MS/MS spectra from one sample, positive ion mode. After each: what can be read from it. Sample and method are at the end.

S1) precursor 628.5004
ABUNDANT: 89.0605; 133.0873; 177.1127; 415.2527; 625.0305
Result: C32H70NO10+; most likely C32H66O10 as [M+NH4]+. No structure assigned. Retention 504 s.

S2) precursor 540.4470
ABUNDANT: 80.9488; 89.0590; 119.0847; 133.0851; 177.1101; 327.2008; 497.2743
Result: C28H62NO8+; most likely C28H58O8 as [M+NH4]+. No structure assigned. A better scan would help confirm this. Estimated probability 0.76. Retention 507 s.
Possible structures for C28H58O8 [M+NH4]+ (probability): CCCCCCCCCCCCCCOCCOCCOCCOCCOCCOCCOCCO (0.37); other (0.63)
Annotated peaks: m/z 119.0847 C9H11+; m/z 327.2008 C14H31O8+

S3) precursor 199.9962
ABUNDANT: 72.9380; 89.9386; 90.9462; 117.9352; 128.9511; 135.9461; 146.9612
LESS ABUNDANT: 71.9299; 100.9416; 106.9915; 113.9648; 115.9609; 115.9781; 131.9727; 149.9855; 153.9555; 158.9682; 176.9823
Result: Reads as inorganic or metal-containing ion. Estimated probability 0.80. Retention 808 s.

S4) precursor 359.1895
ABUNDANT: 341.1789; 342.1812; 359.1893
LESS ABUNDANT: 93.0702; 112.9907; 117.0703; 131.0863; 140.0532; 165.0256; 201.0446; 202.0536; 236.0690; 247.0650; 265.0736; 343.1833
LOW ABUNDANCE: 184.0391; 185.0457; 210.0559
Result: Mass differences fit H2O to 341.1789. Small ions: 117.0703 C9H9+, 93.0702 C7H9+. No formula scored well. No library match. Retention 437 s.

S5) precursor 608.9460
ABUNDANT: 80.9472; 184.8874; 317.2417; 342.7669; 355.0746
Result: Reads as inorganic or metal-containing ion. Estimated probability 0.65. Retention 607 s.

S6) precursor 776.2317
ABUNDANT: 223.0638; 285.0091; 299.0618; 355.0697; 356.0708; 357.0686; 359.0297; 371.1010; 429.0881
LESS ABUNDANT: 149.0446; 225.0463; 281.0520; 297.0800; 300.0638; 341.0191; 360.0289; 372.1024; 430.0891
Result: Small ions: 149.0446 C5H9O5+. No formula scored well. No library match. Retention 628 s.

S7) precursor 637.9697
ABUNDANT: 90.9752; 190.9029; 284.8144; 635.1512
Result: Reads as inorganic or metal-containing ion. Estimated probability 0.65. Retention 619 s.

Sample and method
Organism or sample type: Homo sapiens
Instrument: maXis
Study design: Plasma from people with and without HIV, with and without major depressive disorder (MDD), was analysed to test a low-biomass protocol. Groups cross HIV status, AIDS status and MDD history, with extraction blanks run on two plates.
Mdd onset: After HIV
Material: blood plasma
Clinical group: HIV+, Lifetime MDD
Project: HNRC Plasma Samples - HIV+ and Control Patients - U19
